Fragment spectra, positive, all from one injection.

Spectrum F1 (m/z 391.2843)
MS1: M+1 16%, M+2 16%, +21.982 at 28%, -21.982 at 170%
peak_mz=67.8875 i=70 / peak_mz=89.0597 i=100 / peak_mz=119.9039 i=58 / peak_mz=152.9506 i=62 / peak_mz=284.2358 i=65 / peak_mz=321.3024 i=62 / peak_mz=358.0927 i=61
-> Tentative composition C24H39O4+. Some main peaks are unassigned, so the spectrum may be mixed. RT = 5.2 min Collision energy 23.

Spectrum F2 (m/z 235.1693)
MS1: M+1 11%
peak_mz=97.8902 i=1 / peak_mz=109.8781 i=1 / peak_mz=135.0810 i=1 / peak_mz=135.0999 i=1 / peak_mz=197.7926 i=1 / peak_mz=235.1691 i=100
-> Tentative composition C15H23O2+. This scan alone may not settle the call. RT = 5.3 min Collision energy 23.

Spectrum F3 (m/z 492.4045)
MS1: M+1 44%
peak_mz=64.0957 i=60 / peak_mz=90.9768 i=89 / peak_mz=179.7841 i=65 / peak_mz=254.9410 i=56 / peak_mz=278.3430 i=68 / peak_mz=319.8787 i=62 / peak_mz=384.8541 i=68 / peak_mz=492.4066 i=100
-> Tentative composition C30H54NO4+. This scan alone may not settle the call. Some main peaks are unassigned, so the spectrum may be mixed. RT = 5.2 min Collision energy 23.

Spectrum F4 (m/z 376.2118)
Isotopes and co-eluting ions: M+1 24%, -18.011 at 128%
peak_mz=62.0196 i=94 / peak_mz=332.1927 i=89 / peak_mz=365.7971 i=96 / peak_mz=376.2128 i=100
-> Tentative composition C21H30NO5+. Another ion of the same compound would help confirm this. RT = 5.3 min Collision energy 23.

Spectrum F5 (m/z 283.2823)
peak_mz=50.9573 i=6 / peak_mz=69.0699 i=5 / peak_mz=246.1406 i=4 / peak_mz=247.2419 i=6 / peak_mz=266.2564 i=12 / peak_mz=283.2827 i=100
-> Composition C18H36NO+; not identified further. What was isolated is the M+1 isotope of that ion. The spectrum may be mixed. RT = 5.4 min Collision energy 23.

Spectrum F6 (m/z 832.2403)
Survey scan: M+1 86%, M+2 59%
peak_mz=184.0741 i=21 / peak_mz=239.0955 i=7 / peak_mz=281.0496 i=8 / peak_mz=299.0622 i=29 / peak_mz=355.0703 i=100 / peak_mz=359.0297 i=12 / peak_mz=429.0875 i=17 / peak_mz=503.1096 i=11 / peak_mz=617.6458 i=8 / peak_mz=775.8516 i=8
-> Reads as siloxane background ion. RT = 5.4 min Collision energy 23.

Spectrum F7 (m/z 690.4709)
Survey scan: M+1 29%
peak_mz=92.9474 i=2 / peak_mz=141.8605 i=2 / peak_mz=184.0733 i=100 label=C5H15NO4P+ / peak_mz=185.0762 i=2 / peak_mz=221.8253 i=2 / peak_mz=270.9239 i=2 / peak_mz=590.7984 i=2 / peak_mz=648.4270 i=2 / peak_mz=690.4698 i=28 label=precursor
-> A weak lead: PS 30:0, C36H70NO10P, [M+H-H2O]+. RT = 5.3 min Collision energy 23.

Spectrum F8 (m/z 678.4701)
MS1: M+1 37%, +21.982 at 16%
peak_mz=184.0733 i=100 label=C5H15NO4P+ / peak_mz=185.0768 i=3 / peak_mz=385.7541 i=2 / peak_mz=471.3505 i=2 / peak_mz=573.4008 i=2 / peak_mz=678.4686 i=44 label=precursor
-> Tentative composition C35H69NO9P+. RT = 5.3 min Collision energy 23.

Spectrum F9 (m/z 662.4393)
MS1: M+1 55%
peak_mz=69.9203 i=2 / peak_mz=128.9835 i=2 / peak_mz=167.8085 i=3 / peak_mz=184.0733 i=100 label=C5H15NO4P+ / peak_mz=188.8764 i=2 / peak_mz=262.3036 i=3 / peak_mz=382.6644 i=2 / peak_mz=421.3297 i=3 / peak_mz=521.4217 i=5 / peak_mz=662.4384 i=33 label=precursor
-> Tentative composition C34H65NO9P+. RT = 5.3 min Collision energy 23.

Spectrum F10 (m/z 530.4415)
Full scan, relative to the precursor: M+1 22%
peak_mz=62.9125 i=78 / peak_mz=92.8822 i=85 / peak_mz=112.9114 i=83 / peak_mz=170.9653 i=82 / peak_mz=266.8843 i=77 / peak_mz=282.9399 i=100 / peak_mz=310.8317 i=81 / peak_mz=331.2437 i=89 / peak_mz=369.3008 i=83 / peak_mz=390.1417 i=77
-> Tentative composition C30H60NO6+. This scan alone may not settle the call. Some main peaks are unassigned, so the spectrum may be mixed. RT = 5.4 min Collision energy 23.

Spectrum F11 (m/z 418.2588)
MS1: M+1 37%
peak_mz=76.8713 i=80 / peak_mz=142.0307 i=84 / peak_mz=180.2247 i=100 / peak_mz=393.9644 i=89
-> Tentative composition C24H36NO5+. Another ion of the same compound would help confirm this. Some main peaks are unassigned, so the spectrum may be mixed. RT = 5.3 min Collision energy 23.

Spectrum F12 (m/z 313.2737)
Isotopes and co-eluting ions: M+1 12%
peak_mz=57.0699 i=5 label=C4H9+ / peak_mz=66.0588 i=2 / peak_mz=71.0855 i=4 label=C5H11+ / peak_mz=81.0699 i=2 label=C6H9+ / peak_mz=83.0854 i=2 label=C6H11+ / peak_mz=103.8861 i=2 / peak_mz=257.2470 i=2 label=C16H33O2+ (C3H4O lost) / peak_mz=291.1327 i=2 / peak_mz=299.0614 i=3 / peak_mz=313.2737 i=100 label=precursor
-> Tentative composition C19H37O3+. May be an in-source fragment. RT = 5.4 min Collision energy 23.

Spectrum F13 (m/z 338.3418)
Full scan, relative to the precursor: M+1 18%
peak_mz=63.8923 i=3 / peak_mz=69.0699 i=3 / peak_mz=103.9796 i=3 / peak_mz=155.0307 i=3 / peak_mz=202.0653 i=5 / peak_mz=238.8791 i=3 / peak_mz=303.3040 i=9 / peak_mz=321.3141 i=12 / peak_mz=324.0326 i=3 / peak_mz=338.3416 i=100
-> Composition C22H44NO+; not identified further. RT = 5.3 min Collision energy 23.

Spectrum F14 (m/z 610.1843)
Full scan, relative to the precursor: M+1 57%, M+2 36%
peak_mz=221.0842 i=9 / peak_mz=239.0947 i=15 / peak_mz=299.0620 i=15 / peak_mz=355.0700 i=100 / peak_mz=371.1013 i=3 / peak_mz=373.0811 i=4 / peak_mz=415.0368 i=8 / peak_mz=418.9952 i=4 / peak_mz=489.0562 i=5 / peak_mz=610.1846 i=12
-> Reads as siloxane background ion. RT = 5.4 min Collision energy 23.

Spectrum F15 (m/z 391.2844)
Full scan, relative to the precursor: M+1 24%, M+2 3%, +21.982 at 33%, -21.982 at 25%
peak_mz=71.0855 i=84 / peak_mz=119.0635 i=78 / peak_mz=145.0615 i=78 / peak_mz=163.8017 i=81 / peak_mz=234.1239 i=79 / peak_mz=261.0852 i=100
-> Tentative composition C24H39O4+. This scan alone may not settle the call. Some main peaks are unassigned, so the spectrum may be mixed. RT = 5.4 min Collision energy 23.

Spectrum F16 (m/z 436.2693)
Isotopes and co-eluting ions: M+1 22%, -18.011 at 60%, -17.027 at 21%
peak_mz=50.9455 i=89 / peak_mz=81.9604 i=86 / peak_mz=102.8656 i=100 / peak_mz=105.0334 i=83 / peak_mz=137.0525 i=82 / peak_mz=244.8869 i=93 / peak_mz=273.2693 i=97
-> Tentative composition C24H38NO6+. This scan alone may not settle the call. Some main peaks are unassigned, so the spectrum may be mixed. RT = 5.3 min Collision energy 23.

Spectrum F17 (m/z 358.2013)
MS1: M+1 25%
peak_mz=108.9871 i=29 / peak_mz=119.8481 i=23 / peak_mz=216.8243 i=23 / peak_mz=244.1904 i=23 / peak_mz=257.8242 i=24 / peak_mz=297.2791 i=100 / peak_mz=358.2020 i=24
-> Composition C21H28NO4+; not identified further. This scan alone may not settle the call. RT = 5.3 min Collision energy 23.

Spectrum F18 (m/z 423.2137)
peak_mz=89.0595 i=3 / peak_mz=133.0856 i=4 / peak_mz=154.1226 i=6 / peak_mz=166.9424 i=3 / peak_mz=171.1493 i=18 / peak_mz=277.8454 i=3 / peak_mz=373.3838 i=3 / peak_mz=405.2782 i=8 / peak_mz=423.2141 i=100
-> Tentative composition C19H36O8P+. May be an in-source fragment. The spectrum may be mixed. RT = 5.3 min Collision energy 23.

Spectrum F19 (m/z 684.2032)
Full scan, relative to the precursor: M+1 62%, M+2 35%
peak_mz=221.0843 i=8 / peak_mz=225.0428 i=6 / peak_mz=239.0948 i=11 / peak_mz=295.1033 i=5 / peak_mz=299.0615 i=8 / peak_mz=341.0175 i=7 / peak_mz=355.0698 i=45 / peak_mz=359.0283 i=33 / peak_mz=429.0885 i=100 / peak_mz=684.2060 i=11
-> Reads as siloxane background ion. RT = 5.3 min Collision energy 23.

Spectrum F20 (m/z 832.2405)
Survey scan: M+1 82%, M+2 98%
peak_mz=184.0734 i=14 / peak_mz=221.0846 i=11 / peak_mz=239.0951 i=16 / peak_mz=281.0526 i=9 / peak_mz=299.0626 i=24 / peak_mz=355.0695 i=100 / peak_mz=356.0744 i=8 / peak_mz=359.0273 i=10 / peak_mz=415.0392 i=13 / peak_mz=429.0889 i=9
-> Reads as siloxane background ion. RT = 5.2 min Collision energy 23.

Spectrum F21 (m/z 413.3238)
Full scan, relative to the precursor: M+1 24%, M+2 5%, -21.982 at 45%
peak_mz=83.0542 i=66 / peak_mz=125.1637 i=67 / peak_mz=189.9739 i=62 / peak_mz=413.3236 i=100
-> Composition C22H46NaO5+; not identified further. Another ion of the same compound would help confirm this. Some main peaks are unassigned, so the spectrum may be mixed. RT = 5.3 min Collision energy 23.

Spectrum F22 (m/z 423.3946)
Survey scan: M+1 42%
peak_mz=79.9697 i=2 / peak_mz=84.9030 i=2 / peak_mz=133.0856 i=2 / peak_mz=140.1068 i=22 label=C8H14NO+ / peak_mz=157.1334 i=100 label=C8H17N2O+ / peak_mz=185.1647 i=3 / peak_mz=423.3939 i=15 label=precursor
-> Likely formula C26H50N2O2 ([M+H]+, ion C26H51N2O2+). RT = 5.4 min Collision energy 23.

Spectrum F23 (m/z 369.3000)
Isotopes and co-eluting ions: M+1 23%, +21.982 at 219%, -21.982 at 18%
peak_mz=53.9869 i=1 / peak_mz=57.0699 i=14 label=C4H9+ / peak_mz=81.0698 i=8 label=C6H9+ / peak_mz=99.0803 i=3 label=C6H11O+ / peak_mz=103.0865 i=2 / peak_mz=109.1014 i=2 label=C8H13+ / peak_mz=127.1117 i=23 label=C8H15O+ / peak_mz=199.8480 i=2 / peak_mz=305.2081 i=2 / peak_mz=369.3001 i=100 label=precursor
-> Tentative composition C22H41O4+. RT = 5.3 min Collision energy 23.

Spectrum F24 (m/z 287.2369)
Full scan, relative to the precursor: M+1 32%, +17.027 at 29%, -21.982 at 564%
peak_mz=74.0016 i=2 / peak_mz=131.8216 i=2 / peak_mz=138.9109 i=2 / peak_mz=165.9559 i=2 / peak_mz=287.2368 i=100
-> Tentative composition C20H31O+. Another ion of the same compound would help confirm this. RT = 5.4 min Collision energy 23.

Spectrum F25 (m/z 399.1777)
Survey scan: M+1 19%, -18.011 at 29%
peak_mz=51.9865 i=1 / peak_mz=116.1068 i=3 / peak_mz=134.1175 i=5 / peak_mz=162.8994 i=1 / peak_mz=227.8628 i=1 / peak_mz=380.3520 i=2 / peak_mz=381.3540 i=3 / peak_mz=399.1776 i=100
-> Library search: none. No confident formula. RT = 5.3 min Collision energy 23.

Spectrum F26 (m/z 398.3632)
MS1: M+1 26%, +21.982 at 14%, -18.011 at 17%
peak_mz=60.9763 i=4 / peak_mz=98.0965 i=6 label=C6H12N+ / peak_mz=116.1069 i=44 label=C6H14NO+ / peak_mz=134.1174 i=72 label=C6H16NO2+ / peak_mz=287.8724 i=4 / peak_mz=323.2940 i=10 label=C21H39O2+ (C3H9NO lost) / peak_mz=333.3044 i=4 / peak_mz=380.3521 i=73 label=C24H46NO2+ (H2O lost) / peak_mz=394.2716 i=4 / peak_mz=398.3630 i=100 label=precursor
-> A weak lead: FA 18:1 amide of diisopropanolamine, C24H47NO3, [M+H]+. RT = 5.4 min Collision energy 23.

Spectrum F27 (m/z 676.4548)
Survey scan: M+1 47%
peak_mz=140.8625 i=2 / peak_mz=179.9993 i=2 / peak_mz=184.0733 i=100 label=C5H15NO4P+ / peak_mz=676.4542 i=26 label=precursor
-> Tentative composition C35H67NO9P+. RT = 5.3 min Collision energy 23.

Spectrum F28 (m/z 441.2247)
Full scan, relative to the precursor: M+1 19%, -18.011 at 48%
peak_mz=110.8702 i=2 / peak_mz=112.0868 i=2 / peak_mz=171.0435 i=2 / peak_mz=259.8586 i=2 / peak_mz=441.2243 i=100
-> Tentative composition C24H34NaO6+. Another ion of the same compound would help confirm this. RT = 5.4 min Collision energy 23.

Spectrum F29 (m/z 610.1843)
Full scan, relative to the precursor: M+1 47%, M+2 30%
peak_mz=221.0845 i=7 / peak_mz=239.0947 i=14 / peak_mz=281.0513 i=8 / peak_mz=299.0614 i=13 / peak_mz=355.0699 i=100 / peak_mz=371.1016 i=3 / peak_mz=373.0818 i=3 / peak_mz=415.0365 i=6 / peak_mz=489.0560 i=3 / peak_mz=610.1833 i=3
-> Reads as siloxane background ion. RT = 5.3 min Collision energy 23.

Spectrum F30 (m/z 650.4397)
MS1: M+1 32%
peak_mz=94.9475 i=1 / peak_mz=125.8815 i=1 / peak_mz=167.0331 i=1 / peak_mz=171.8053 i=1 / peak_mz=184.0732 i=100 label=C5H15NO4P+ / peak_mz=266.2695 i=1 / peak_mz=397.1766 i=1 / peak_mz=548.9243 i=2 / peak_mz=648.0287 i=1 / peak_mz=650.4383 i=28 label=precursor
-> A weak lead: PC 25:1;O, C33H64NO9P, [M+H]+. RT = 5.2 min Collision energy 23.

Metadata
Organism or sample type: Homo sapiens
Instrument: Thermo Orbitrap Exploris 240
Material: cultured fibroblast cells
Strain: HFF-hTERT fibroblasts
Time: 48 hours post infection
Treatment: HCMV infection (TB40/E-GFP)
Sample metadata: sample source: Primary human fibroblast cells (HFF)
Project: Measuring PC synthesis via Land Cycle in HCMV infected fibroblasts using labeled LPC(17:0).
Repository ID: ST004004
